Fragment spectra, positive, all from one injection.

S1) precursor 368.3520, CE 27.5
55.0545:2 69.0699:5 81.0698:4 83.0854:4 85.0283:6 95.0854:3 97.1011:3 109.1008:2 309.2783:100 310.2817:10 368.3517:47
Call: A weak lead: FA 18:1 ester of choline, C23H46NO2, [M]+. (p = 0.65).
Annotated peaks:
69.0699: C5H9+
83.0854: C6H11+
85.0283: C4H5O2+
309.2783: C20H37O2+ (C3H9N lost)
368.3517: precursor

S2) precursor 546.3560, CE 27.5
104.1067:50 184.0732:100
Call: Likely the lipid LPC 20:3 (C28H52NO7P, [M+H]+). (p = 0.71).
Annotated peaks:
104.1067: C5H14NO+

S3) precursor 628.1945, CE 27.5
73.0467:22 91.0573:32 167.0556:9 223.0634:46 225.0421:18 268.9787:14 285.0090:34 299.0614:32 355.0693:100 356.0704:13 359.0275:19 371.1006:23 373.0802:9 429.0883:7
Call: Reads as siloxane background ion. (p = 0.95).

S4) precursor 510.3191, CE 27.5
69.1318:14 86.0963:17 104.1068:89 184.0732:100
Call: A weak lead: LPC 16:1;O, C24H48NO8P, [M+H]+. (p = 0.95).
Annotated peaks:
86.0963: C5H12N+
104.1068: C5H14NO+

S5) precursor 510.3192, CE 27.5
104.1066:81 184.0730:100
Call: A weak lead: LPC 16:1;O, C24H48NO8P, [M+H]+. (p = 0.94).
Annotated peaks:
104.1066: C5H14NO+

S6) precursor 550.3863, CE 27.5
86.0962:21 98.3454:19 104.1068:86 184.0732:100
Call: C28H57NO7P+; most likely C28H56NO7P as [M+H]+. No structure assigned. Class: Glycerophospholipids. (p = 0.82).
Annotated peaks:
86.0962: C5H12N+
104.1068: C5H14NO+

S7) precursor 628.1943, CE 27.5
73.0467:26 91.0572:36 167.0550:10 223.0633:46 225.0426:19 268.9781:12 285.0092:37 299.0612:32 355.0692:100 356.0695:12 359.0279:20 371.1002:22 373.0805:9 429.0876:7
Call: Reads as siloxane background ion. (p = 0.95).

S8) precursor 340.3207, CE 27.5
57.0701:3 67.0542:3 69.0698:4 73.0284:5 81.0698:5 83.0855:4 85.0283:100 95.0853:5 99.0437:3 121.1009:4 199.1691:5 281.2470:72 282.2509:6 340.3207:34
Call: A weak lead: FA 16:1 ester of choline, C21H42NO2, [M]+. (p = 0.59).
Annotated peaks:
73.0284: C3H5O2+
81.0698: C6H9+
85.0283: C4H5O2+
95.0853: C7H11+
199.1691: C12H23O2+ (C9H19N lost)
281.2470: C18H33O2+ (C3H9N lost)
340.3207: precursor

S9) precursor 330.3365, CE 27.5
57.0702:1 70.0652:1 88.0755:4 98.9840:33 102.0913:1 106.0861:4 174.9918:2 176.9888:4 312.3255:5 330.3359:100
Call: C20H44NO2+; most likely C20H40O2 as [M+NH4]+. No structure assigned.

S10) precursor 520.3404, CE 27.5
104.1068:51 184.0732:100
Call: A weak lead: LPC 18:2, C26H50NO7P, [M+H]+. (p = 0.56).
Annotated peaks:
104.1068: C5H14NO+

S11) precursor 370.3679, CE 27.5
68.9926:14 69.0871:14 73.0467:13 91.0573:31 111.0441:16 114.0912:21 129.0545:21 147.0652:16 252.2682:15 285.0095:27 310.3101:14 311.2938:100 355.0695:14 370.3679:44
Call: [M]+ of C23H48NO2; probably Choline stearate, CCCCCCCCCCCCCCCCCC(=O)OCC[N+](C)(C)C or a near isomer.

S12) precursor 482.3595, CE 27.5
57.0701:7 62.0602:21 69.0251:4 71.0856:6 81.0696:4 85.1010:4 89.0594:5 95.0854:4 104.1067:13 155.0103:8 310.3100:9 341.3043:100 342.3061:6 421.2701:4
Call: Formula candidates: C24H53NO6P+ (score 0.61, explains 86%). If right, neutral C24H52NO6P, [M+H]+. Under C24H53NO6P+: fragment formulas: 341.3043 C21H41O3+, 310.3100 C20H40NO+, 155.0103 C3H8O5P+, 104.1067 C5H14NO+, 71.0856 C5H11+, 62.0602 C2H8NO+, 57.0701 C4H9+.

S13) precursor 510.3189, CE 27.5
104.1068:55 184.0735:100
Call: A weak lead: PC 16:0, C24H48NO8P, [M+H]+. (p = 0.51).
Annotated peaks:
104.1068: C5H14NO+

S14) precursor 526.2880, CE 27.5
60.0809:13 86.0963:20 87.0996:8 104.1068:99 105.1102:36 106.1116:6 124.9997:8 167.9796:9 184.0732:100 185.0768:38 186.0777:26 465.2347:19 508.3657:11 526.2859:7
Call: Small ions: 104.1068 C5H14NO+, 86.0963 C5H12N+, 60.0809 C3H10N+. Often a marker: 104.1068 (choline); isomers are possible.

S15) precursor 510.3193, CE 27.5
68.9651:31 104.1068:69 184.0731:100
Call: Ion formula probably C24H49NO8P+. Class: Glycerophospholipids. (p = 0.81).
Annotated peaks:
104.1068: C5H14NO+

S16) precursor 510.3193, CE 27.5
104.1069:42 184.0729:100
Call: A weak lead: PC 16:0, C24H48NO8P, [M+H]+. (p = 0.51).
Annotated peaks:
104.1069: C5H14NO+

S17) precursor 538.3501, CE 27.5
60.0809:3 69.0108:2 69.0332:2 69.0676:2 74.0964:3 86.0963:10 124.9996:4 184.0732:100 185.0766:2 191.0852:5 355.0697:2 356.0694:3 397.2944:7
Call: C26H53NO8P+; most likely C26H52NO8P as [M+H]+. No structure assigned. (p = 0.72).
Annotated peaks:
86.0963: C5H12N+
191.0852: C15H11+
397.2944: C23H41O5+ (C3H12NO3P lost)

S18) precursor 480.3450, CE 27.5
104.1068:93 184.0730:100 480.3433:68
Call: Ion formula C24H51NO6P+; adduct and structure open. Class: Glycerophospholipids. (p = 1.00).
Annotated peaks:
104.1068: C5H14NO+
480.3433: precursor

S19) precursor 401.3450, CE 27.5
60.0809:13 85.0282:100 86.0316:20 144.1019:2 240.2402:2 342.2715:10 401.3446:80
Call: Ion formula C23H46NO4+; adduct and structure open. Class: Fatty Acyls. The selected precursor is its M+1 isotope peak. (p = 0.97).

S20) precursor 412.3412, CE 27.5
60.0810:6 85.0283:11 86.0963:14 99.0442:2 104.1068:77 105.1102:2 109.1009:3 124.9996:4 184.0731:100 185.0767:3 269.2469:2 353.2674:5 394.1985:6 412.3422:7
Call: Small ions: 104.1068 C5H14NO+, 86.0963 C5H12N+, 85.0283 C4H5O2+, 60.0810 C3H10N+. Often a marker: 104.1068 (choline); isomers are possible.

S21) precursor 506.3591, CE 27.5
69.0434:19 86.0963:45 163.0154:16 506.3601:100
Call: Ion formula probably C26H53NO6P+. Another ion of the same compound would help confirm this. (p = 0.52).
Annotated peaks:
86.0963: C5H12N+
163.0154: C5H8O4P+
506.3601: precursor

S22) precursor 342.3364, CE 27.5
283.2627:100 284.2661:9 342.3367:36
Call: Tentatively hexadecanoylcholine, CCCCCCCCCCCCCCCC(=O)OCC[N+](C)(C)C or a related isomer (C21H44NO2, [M]+). (p = 0.67).
Ranked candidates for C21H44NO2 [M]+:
67% hexadecanoylcholine, CCCCCCCCCCCCCCCC(=O)OCC[N+](C)(C)C
33% not listed
Annotated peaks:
283.2627: C18H35O2+ (C3H9N lost)
342.3367: precursor

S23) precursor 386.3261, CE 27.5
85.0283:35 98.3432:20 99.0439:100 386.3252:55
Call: Ion formula C22H44NO4+; adduct and structure open. Class: Fatty Acyls. (p = 0.99).
Annotated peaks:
85.0283: C4H5O2+
99.0439: C5H7O2+
386.3252: precursor

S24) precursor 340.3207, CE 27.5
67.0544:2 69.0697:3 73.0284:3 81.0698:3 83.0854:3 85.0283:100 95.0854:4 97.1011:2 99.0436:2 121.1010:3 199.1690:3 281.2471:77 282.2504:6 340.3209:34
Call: A weak lead: FA 16:1 ester of choline, C21H42NO2, [M]+. (p = 0.59).
Annotated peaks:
85.0283: C4H5O2+
95.0854: C7H11+
281.2471: C18H33O2+ (C3H9N lost)
340.3209: precursor

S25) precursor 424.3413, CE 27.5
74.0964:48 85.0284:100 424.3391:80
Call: Ion formula probably C25H46NO4+. (p = 0.51).
Annotated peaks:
74.0964: C4H12N+
85.0284: C4H5O2+
424.3391: precursor

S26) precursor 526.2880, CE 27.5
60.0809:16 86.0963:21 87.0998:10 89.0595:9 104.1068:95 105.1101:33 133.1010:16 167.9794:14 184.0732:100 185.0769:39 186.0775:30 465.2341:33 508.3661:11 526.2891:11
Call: Small ions: 133.1010 C10H13+, 104.1068 C5H14NO+, 89.0595 C4H9O2+, 86.0963 C5H12N+, 60.0809 C3H10N+. Often a marker: 104.1068 (choline); isomers are possible.

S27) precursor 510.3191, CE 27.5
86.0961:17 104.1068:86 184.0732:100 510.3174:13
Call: A weak lead: LPC 16:1;O, C24H48NO8P, [M+H]+. (p = 0.95).
Annotated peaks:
86.0961: C5H12N+
104.1068: C5H14NO+
510.3174: precursor

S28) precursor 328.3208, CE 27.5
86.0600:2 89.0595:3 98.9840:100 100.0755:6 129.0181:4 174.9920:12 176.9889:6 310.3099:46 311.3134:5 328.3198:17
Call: C20H42NO2+; most likely C20H41NO2 as [M+H]+. No structure assigned. Much of the strong signal is not assigned to this ion.

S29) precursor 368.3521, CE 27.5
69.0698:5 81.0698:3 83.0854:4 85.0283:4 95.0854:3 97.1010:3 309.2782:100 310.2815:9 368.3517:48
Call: A weak lead: FA 18:1 ester of choline, C23H46NO2, [M]+. (p = 0.65).
Annotated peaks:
69.0698: C5H9+
83.0854: C6H11+
85.0283: C4H5O2+
309.2782: C20H37O2+ (C3H9N lost)
368.3517: precursor
